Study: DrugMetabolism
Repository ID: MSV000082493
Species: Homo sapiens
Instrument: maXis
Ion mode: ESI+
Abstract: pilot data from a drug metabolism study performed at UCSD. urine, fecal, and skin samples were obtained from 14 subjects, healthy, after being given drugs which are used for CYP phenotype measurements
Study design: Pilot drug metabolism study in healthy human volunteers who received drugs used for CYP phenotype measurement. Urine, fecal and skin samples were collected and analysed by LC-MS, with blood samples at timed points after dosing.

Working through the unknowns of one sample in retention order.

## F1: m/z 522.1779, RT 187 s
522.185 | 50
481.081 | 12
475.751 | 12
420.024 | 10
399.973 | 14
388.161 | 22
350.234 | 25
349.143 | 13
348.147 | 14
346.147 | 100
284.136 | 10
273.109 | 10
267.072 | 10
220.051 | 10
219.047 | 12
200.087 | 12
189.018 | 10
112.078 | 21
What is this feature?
Neutral losses: C6H8O6 to 346.147.

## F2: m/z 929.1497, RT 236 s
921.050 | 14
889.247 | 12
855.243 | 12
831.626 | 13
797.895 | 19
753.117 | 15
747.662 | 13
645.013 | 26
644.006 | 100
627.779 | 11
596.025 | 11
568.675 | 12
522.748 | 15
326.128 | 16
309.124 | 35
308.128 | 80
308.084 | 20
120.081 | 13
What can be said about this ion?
Neutral losses: C6H8O6 to 753.117. By mass alone: 120.081 C8H10N+.

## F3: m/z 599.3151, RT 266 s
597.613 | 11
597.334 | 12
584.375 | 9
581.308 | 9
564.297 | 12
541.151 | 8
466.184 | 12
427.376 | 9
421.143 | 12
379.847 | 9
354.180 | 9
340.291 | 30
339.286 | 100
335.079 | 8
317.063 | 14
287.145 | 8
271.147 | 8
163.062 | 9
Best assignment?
Best ion formula, uncertain: C27H52O12P+. This scan alone may not settle the call.
